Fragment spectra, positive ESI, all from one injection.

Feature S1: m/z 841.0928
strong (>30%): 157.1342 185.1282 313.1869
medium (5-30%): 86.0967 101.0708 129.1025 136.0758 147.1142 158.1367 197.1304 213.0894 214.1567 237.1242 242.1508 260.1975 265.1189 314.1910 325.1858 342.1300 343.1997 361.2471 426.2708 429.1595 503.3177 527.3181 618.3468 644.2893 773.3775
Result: By mass alone: 157.1342 C8H17N2O+, 136.0758 C8H10NO+, 129.1025 C6H13N2O+, 101.0708 C4H9N2O+, 86.0967 C5H12N+. Often a marker: 136.0758 (tyrosine immonium); isomers are possible. Eluted at 4.0 min.

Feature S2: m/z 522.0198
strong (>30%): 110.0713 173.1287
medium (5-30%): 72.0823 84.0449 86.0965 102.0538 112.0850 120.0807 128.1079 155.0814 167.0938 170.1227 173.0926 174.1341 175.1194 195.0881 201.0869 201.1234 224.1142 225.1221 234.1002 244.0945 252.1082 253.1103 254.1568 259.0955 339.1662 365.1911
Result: By mass alone: 173.1287 C8H17N2O2+, 173.0926 C7H13N2O3+, 128.1079 C7H14NO+, 120.0807 C8H10N+, 110.0713 C5H8N3+, 86.0965 C5H12N+, 84.0449 C4H6NO+. Often a marker: 110.0713 (histidine immonium), 86.0965 (leucine or isoleucine immonium); isomers are possible. Eluted at 4.0 min.

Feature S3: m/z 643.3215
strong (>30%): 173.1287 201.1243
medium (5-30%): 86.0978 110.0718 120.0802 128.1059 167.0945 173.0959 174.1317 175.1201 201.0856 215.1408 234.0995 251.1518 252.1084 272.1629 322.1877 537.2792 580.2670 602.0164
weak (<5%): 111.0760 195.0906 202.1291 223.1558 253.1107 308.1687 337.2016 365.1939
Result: By mass alone: 173.1287 C8H17N2O2+, 110.0718 C5H8N3+. Eluted at 4.0 min.

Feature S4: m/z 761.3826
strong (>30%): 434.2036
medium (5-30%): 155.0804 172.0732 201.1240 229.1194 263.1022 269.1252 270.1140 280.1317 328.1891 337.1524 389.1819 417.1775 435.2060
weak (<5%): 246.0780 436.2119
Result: Tentative composition C35H53N8O11+. Likely class: Carboxylic acids and derivatives. Estimated probability 0.77. Eluted at 4.1 min.
Annotated peaks: m/z 201.1240 C9H17N2O3+; m/z 269.1252 C11H17N4O4+; m/z 270.1140 C16H16NO3+; m/z 280.1317 C14H14N7+; m/z 328.1891 C16H22N7O+
Possible structures for C35H52N8O11 [M+H]+ (probability): CCC(C)C(NC(=O)C(N)CC(=O)O)C(=O)NC(C(=O)N1CCCC1C(=O)NCC(=O)NC(CC(N)=O)C(=O)NC(Cc1ccccc1)C(=O)O)C(C)C (in silico), p=0.10; not listed, p=0.90

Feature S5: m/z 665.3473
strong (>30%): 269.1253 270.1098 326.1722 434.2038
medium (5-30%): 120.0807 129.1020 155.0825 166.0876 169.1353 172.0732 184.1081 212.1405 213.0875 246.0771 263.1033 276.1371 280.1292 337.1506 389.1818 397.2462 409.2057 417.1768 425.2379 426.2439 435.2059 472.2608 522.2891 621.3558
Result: Mass differences fit CO2 to 621.3558. By mass alone: 120.0807 C8H10N+. Eluted at 4.1 min.

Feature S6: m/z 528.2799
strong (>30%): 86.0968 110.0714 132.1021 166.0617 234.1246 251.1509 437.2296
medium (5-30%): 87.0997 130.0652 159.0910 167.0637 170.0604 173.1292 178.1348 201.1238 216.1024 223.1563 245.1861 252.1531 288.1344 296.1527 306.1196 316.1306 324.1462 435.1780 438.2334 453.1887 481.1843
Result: By mass alone: 173.1292 C8H17N2O2+, 132.1021 C6H14NO2+, 130.0652 C9H8N+, 110.0714 C5H8N3+, 86.0968 C5H12N+. Often a marker: 110.0714 (histidine immonium), 86.0968 (leucine or isoleucine immonium); isomers are possible. Eluted at 4.2 min.

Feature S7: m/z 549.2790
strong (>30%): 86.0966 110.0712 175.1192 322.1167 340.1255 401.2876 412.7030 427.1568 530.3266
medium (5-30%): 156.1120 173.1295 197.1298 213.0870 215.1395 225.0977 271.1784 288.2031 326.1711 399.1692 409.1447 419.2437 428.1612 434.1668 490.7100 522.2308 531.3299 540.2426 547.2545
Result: By mass alone: 110.0712 C5H8N3+, 86.0966 C5H12N+. Often a marker: 110.0712 (histidine immonium), 86.0966 (leucine or isoleucine immonium); isomers are possible. Eluted at 4.2 min.

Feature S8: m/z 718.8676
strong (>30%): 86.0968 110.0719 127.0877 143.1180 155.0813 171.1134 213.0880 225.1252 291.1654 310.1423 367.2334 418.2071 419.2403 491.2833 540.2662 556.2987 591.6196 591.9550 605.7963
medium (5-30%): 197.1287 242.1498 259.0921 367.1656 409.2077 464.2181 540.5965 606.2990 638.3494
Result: By mass alone: 171.1134 C8H15N2O2+, 143.1180 C7H15N2O+, 110.0719 C5H8N3+, 86.0968 C5H12N+. Often a marker: 110.0719 (histidine immonium), 86.0968 (leucine or isoleucine immonium); isomers are possible. Eluted at 4.2 min.

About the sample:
Species: Homo sapiens
MS platform: maXis
Method: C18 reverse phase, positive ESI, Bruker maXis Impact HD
Extract: ethanol-water (9:1)
Rerun: yes
Clinical group: healthy
Material: blood plasma
Dataset: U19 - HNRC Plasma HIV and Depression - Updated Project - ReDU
